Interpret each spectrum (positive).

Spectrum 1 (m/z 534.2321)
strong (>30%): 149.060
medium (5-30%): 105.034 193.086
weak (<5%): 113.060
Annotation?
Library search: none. No formula scored well. tR 314 s.

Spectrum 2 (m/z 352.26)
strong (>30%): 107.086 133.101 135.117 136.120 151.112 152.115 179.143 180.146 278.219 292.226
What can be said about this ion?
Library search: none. No formula scored well. Small ions: 151.112 C10H15O+, 135.117 C10H15+, 133.101 C10H13+, 107.086 C8H11+. tR 308 s.

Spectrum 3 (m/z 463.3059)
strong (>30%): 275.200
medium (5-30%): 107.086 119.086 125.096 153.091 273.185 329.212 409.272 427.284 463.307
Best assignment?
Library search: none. No formula scored well. Small ions: 125.096 C8H13O+, 119.086 C9H11+, 107.086 C8H11+. tR 310 s.

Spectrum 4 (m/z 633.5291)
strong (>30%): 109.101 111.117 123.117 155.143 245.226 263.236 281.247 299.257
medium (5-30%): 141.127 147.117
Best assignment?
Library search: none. No formula scored well. Small ions: 155.143 C10H19O+, 147.117 C11H15+, 141.127 C9H17O+, 123.117 C9H15+, 111.117 C8H15+, 109.101 C8H13+. tR 304 s.

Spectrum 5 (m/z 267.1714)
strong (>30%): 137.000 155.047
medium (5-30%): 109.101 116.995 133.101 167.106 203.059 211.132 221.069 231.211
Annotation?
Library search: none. No formula scored well. Small ions: 133.101 C10H13+, 109.101 C8H13+. tR 313 s.

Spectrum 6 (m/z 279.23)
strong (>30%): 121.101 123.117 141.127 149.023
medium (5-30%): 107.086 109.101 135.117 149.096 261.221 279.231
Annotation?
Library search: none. No formula scored well. Small ions: 149.096 C10H13O+, 141.127 C9H17O+, 135.117 C10H15+, 123.117 C9H15+. tR 306 s.

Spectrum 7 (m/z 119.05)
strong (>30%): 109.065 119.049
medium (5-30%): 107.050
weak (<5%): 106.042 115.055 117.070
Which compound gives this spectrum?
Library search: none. No formula scored well. tR 309 s.

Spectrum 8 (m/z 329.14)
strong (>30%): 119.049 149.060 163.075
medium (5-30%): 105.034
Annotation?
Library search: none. No formula scored well. tR 307 s.

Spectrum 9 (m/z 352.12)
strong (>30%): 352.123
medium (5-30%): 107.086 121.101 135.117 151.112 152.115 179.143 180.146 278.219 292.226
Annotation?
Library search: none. No formula scored well. Small ions: 151.112 C10H15O+, 135.117 C10H15+, 107.086 C8H11+. tR 308 s.

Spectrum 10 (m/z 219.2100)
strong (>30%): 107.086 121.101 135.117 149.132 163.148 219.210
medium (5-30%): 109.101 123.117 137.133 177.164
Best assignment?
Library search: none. No formula scored well. Small ions: 163.148 C12H19+, 149.132 C11H17+, 137.133 C10H17+, 135.117 C10H15+, 123.117 C9H15+, 109.101 C8H13+, 107.086 C8H11+. tR 312 s.

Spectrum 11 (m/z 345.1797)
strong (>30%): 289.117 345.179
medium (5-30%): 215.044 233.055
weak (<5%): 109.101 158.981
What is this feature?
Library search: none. No formula scored well. tR 313 s.

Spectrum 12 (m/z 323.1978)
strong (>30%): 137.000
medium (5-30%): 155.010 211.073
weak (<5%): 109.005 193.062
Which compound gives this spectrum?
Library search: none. No formula scored well. tR 313 s.

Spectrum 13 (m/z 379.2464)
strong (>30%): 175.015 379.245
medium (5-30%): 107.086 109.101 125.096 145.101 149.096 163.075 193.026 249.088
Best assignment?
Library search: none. No formula scored well. Small ions: 149.096 C10H13O+, 145.101 C11H13+, 125.096 C8H13O+, 109.101 C8H13+, 107.086 C8H11+. tR 314 s.

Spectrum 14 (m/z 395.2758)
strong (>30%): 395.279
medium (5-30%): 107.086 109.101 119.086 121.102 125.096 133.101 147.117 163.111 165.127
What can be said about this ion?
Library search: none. No formula scored well. Small ions: 147.117 C11H15+, 133.101 C10H13+, 125.096 C8H13O+, 119.086 C9H11+, 109.101 C8H13+, 107.086 C8H11+. tR 309 s.

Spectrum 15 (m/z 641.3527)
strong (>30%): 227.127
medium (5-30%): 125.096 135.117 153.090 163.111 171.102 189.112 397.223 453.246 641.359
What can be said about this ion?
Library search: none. No formula scored well. Small ions: 171.102 C9H15O3+, 135.117 C10H15+, 125.096 C8H13O+. tR 307 s.

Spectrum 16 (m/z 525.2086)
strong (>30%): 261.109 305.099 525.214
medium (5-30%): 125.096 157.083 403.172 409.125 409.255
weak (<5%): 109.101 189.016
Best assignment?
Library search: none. No formula scored well. Small ions: 125.096 C8H13O+, 109.101 C8H13+. tR 307 s.

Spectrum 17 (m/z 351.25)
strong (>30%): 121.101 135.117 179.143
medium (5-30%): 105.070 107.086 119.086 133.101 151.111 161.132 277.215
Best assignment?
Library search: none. No formula scored well. Small ions: 151.111 C10H15O+, 135.117 C10H15+, 133.101 C10H13+, 119.086 C9H11+, 107.086 C8H11+, 105.070 C8H9+. tR 304 s.

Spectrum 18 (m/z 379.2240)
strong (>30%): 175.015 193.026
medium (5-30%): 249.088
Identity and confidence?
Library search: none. No formula scored well. tR 310 s.

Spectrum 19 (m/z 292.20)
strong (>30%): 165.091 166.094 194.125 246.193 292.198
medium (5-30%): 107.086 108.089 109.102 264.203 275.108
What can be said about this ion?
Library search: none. No formula scored well. Small ions: 109.102 C8H13+, 107.086 C8H11+. tR 315 s.

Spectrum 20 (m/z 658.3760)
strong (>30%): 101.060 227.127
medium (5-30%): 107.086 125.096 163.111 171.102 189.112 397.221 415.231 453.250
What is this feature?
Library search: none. No formula scored well. Small ions: 171.102 C9H15O3+, 125.096 C8H13O+, 107.086 C8H11+, 101.060 C5H9O2+. tR 308 s.

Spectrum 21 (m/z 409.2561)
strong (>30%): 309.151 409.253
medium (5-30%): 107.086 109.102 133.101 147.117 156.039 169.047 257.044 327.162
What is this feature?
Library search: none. No formula scored well. Small ions: 147.117 C11H15+, 133.101 C10H13+, 109.102 C8H13+, 107.086 C8H11+. tR 311 s.

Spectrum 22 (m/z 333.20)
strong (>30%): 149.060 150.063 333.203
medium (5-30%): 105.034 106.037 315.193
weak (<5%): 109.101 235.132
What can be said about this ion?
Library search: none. No formula scored well. tR 306 s.

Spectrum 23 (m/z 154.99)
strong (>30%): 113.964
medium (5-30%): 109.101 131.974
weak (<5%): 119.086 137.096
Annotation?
Likely inorganic or metal-containing ion. Confidence 0.80. tR 305 s.

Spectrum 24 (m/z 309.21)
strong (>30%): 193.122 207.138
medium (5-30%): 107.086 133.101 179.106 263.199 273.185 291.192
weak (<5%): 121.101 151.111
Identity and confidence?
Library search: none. No formula scored well. Small ions: 133.101 C10H13+, 107.086 C8H11+. tR 310 s.

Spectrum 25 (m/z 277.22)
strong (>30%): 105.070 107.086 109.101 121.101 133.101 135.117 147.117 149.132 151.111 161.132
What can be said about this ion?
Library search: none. No formula scored well. tR 312 s.

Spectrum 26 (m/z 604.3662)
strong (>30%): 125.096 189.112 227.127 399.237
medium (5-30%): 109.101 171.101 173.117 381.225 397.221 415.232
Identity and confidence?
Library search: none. No formula scored well. Small ions: 173.117 C9H17O3+, 171.101 C9H15O3+, 125.096 C8H13O+, 109.101 C8H13+. tR 308 s.

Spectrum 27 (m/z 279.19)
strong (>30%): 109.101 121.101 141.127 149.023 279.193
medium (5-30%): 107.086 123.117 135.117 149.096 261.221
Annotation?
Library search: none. No formula scored well. Small ions: 141.127 C9H17O+, 135.117 C10H15+, 123.117 C9H15+, 109.101 C8H13+, 107.086 C8H11+. tR 306 s.

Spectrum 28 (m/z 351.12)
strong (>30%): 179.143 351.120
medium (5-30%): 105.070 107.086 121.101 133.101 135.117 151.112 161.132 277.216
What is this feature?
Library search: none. No formula scored well. Small ions: 161.132 C12H17+, 151.112 C10H15O+, 135.117 C10H15+, 133.101 C10H13+, 107.086 C8H11+, 105.070 C8H9+. tR 306 s.

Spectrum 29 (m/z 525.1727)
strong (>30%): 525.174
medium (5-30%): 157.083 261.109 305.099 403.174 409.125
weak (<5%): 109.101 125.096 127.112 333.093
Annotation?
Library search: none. No formula scored well. Small ions: 127.112 C8H15O+, 125.096 C8H13O+, 109.101 C8H13+. tR 305 s.

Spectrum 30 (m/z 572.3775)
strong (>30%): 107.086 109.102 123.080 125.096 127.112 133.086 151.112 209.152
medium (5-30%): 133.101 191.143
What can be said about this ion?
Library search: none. No formula scored well. Small ions: 151.112 C10H15O+, 133.101 C10H13+, 133.086 C6H13O3+, 127.112 C8H15O+, 125.096 C8H13O+, 123.080 C8H11O+, 109.102 C8H13+, 107.086 C8H11+. tR 311 s.

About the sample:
Listed for the study as a whole: Homo sapiens, Felis catus
Mass spectrometer: qExactive
Run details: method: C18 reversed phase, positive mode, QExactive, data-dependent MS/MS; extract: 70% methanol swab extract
Dataset: Fermentation Festival Samples GNPS
Tags: Fermentation
MassIVE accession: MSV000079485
